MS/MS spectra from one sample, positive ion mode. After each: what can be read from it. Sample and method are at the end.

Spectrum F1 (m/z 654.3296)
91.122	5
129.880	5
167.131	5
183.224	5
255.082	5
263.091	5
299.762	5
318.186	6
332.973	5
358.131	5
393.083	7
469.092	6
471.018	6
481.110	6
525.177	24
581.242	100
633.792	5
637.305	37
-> Ion formula probably C33H54NO8P2+. Confidence 0.58. tR 8.0 min.
Possible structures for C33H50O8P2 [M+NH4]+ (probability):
- CC(C)(C)c1ccc(OP2(=O)OCC3(CO2)COP(=O)(Oc2ccc(C(C)(C)C)cc2C(C)(C)C)OC3)c(C(C)(C)C)c1, p=0.33
- none of these, p=0.67
Peak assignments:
- 255.082: C19H11O+
- 393.083: C15H23O8P2+
- 525.177: C25H35O8P2+
- 581.242: C29H43O8P2+ loss of C4H11N
- 637.305: C33H51O8P2+ loss of NH3

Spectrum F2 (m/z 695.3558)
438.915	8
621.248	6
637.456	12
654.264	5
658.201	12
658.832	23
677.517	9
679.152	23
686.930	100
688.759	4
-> Ion formula probably C35H57N2O8P2+. Another ion of the same compound would help confirm this. Much of the strong signal is not assigned to this ion. tR 8.0 min.

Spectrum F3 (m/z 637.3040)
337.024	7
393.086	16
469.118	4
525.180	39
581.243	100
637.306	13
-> Ion formula probably C33H51O8P2+. Another ion of the same compound would help confirm this. Confidence 0.60. tR 8.1 min.
Peak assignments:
- 393.086: C15H23O8P2+
- 469.118: C21H27O8P2+
- 525.180: C25H35O8P2+
- 581.243: C29H43O8P2+ loss of C4H8
- 637.306: C33H51O8P2+ (precursor)

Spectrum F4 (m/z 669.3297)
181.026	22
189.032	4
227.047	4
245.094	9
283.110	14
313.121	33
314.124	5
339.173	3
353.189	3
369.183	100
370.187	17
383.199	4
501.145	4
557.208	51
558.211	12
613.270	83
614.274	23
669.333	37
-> Ranked ion formulas (unconfirmed): C41H46N2NaO5+, score 0.18. Mass differences fit C4H8 to 613.270. tR 8.1 min.

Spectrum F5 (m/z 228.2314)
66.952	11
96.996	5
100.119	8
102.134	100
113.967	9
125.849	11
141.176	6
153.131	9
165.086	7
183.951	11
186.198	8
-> Ion formula probably C14H30NO+. A better scan would help confirm this. tR 8.2 min.

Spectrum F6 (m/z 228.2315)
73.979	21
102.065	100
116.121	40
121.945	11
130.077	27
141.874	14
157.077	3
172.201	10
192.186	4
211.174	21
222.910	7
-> Ion formula probably C14H30NO+. A better scan would help confirm this. Much of the strong signal is not assigned to this ion. tR 8.4 min.

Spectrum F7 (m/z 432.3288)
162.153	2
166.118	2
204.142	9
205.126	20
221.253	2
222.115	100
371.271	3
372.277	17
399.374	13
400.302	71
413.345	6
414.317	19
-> Mass differences fit H2O to 414.317, CH4O to 400.302. tR 8.4 min.

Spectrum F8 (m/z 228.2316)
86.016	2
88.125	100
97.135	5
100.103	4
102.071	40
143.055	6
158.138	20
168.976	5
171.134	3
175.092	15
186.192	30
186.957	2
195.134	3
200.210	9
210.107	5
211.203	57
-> Ion formula probably C14H30NO+. A better scan would help confirm this. tR 8.5 min.

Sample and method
Mass spectrometer: LTQ Velos ETD
Preparation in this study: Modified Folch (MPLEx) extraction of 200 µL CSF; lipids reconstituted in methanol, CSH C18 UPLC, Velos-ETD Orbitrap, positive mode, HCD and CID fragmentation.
Sample metadata: method: lipidomics LC-MS/MS positive mode; run type: pooled QC
Data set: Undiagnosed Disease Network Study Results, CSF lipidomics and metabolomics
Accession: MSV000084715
